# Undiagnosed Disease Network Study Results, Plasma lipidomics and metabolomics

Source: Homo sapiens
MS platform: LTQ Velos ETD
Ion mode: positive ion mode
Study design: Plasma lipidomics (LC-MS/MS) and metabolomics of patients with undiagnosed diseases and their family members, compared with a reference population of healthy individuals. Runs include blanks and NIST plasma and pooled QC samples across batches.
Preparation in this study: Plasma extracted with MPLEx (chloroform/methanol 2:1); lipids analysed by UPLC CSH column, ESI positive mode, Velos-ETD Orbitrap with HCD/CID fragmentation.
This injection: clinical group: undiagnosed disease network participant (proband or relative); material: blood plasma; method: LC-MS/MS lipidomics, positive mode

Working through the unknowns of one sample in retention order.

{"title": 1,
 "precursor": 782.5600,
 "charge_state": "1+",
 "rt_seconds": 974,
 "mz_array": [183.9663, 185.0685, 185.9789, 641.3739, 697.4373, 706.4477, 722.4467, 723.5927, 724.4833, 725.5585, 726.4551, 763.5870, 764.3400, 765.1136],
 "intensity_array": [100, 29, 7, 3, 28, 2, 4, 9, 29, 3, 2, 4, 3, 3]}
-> Best ion formula, uncertain: C44H79NO8P+. The selected precursor is its M+2 isotope peak.

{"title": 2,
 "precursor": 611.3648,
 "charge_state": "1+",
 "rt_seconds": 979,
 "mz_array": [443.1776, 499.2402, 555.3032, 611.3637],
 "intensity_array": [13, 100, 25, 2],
 "annotation": ["C28H28O3P+ (C12H24 lost)", "C32H36O3P+ (C8H16 lost)", "C36H44O3P+ (C4H8 lost)", "C40H52O3P+ (precursor)"]}
-> Best ion formula, uncertain: C40H52O3P+.
Possible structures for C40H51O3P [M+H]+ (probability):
  0.10 CC(C)(C)c1ccc(OP(Oc2ccc(-c3ccccc3)cc2)Oc2ccc(C(C)(C)C)cc2C(C)(C)C)c(C(C)(C)C)c1 (in silico)
  0.90 none of these

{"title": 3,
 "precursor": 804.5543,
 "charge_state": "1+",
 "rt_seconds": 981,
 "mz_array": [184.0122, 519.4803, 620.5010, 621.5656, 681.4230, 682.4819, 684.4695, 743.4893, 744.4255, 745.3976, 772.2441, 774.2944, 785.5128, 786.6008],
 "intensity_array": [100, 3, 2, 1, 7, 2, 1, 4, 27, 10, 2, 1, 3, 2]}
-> Best ion formula, uncertain: C46H79NO8P+. A better scan would help confirm this.

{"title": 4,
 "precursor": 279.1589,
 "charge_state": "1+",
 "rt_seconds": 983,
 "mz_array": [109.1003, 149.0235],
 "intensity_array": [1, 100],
 "annotation": ["", "C8H5O3+ (C8H18O lost)"]}
-> C16H23O4+; most likely C16H22O4 as [M+H]+. No structure assigned.
Possible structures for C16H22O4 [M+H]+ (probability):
  0.27 Dibutyl phthalate, CCCCOC(=O)c1ccccc1C(=O)OCCCC
  0.06 Diisobutyl phthalate, CC(C)COC(=O)c1ccccc1C(=O)OCC(C)C
  0.05 Octyl hydrogen phthalate, CCCCCCCCOC(=O)c1ccccc1C(=O)O
  0.62 none of these

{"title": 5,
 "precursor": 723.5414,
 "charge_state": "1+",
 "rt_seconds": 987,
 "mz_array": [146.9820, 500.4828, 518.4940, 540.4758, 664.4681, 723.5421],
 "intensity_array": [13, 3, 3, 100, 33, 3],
 "annotation": ["C2H5NaO4P+", "", "", "", "C36H68NNaO6P+ (C3H9N lost)", "C39H77N2NaO6P+ (precursor)"]}
-> Tentatively the lipid SM 34:2;O2 (C39H77N2O6P, [M+Na]+).

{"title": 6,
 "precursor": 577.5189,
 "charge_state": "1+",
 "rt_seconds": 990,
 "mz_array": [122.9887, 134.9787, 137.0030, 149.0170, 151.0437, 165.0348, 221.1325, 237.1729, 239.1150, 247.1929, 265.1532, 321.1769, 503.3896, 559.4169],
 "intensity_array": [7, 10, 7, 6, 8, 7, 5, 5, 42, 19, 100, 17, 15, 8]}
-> Ion formula C37H69O4+; adduct and structure open. A better scan would help confirm this. Some main peaks are unassigned, so the spectrum may be mixed.

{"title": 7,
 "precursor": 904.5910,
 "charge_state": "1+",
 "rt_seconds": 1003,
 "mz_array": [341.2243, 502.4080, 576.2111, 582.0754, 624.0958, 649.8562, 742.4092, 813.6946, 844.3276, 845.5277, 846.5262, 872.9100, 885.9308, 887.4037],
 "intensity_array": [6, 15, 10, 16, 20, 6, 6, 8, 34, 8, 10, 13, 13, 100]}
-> Best ion formula, uncertain: C47H87NO13P+. Some main peaks are unassigned, so the spectrum may be mixed.

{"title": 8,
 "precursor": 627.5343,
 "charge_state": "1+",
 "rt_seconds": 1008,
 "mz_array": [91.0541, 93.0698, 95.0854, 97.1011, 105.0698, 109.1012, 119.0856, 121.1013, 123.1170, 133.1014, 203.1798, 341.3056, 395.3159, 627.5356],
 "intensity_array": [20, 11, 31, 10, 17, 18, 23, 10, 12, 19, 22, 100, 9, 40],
 "annotation": ["C7H7+", "C7H9+", "C7H11+", "C7H13+", "C8H9+", "C8H13+", "C9H11+", "C9H13+", "C9H15+", "C10H13+", "C15H23+", "C21H41O3+", "C24H43O4+", "C41H71O4+ (precursor)"]}
-> Best ion formula, uncertain: C41H71O4+.

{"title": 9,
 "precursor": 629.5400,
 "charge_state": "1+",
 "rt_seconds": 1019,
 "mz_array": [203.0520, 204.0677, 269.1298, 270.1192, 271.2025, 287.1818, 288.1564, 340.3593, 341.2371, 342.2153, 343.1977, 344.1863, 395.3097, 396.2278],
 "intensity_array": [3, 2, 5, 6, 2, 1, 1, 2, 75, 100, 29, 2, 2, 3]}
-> Best ion formula, uncertain: C41H71O4+. The selected precursor is its M+2 isotope peak.

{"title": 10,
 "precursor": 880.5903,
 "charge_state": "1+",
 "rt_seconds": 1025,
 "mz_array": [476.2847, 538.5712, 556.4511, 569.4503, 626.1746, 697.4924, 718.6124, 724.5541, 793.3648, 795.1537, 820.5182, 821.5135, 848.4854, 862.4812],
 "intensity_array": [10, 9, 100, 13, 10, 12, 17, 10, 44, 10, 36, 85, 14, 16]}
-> Best ion formula, uncertain: C45H87NO13P+.

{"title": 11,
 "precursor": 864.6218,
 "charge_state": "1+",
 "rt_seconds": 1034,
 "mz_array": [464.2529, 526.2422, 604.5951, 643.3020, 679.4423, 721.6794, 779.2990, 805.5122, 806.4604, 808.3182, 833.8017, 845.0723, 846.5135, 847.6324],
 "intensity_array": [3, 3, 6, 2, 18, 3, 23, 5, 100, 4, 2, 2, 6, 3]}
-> Best ion formula, uncertain: C46H90NO11S+. Some main peaks are unassigned, so the spectrum may be mixed.

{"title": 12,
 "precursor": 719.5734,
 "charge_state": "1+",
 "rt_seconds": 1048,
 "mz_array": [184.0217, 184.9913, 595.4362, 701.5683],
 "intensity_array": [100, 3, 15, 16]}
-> Best ion formula, uncertain: C39H80N2O7P+. A better scan would help confirm this. Some main peaks are unassigned, so the spectrum may be mixed.

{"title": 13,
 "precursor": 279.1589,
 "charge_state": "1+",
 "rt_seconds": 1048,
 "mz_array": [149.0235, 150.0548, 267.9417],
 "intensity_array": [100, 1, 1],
 "annotation": ["C8H5O3+ (C8H18O lost)", "", ""]}
-> C16H23O4+; most likely C16H22O4 as [M+H]+. No structure assigned.
Possible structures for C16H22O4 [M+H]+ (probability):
  0.27 Dibutyl phthalate, CCCCOC(=O)c1ccccc1C(=O)OCCCC
  0.05 Diisobutyl phthalate, CC(C)COC(=O)c1ccccc1C(=O)OCC(C)C
  0.05 Octyl hydrogen phthalate, CCCCCCCCOC(=O)c1ccccc1C(=O)O
  0.63 none of these

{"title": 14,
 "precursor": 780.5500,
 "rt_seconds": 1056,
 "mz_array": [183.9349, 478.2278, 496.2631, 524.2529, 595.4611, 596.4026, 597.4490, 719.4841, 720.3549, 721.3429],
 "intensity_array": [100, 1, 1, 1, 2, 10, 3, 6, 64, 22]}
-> Best ion formula, uncertain: C44H79NO8P+. A better scan would help confirm this. Some main peaks are unassigned, so the spectrum may be mixed.

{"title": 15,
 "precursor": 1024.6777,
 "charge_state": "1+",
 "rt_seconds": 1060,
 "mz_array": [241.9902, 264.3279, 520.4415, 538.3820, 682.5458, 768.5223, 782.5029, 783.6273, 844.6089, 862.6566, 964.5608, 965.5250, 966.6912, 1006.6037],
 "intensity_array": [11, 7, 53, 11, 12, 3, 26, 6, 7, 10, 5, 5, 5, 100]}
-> Best ion formula, uncertain: C52H98NO18+. A better scan would help confirm this. Some main peaks are unassigned, so the spectrum may be mixed.
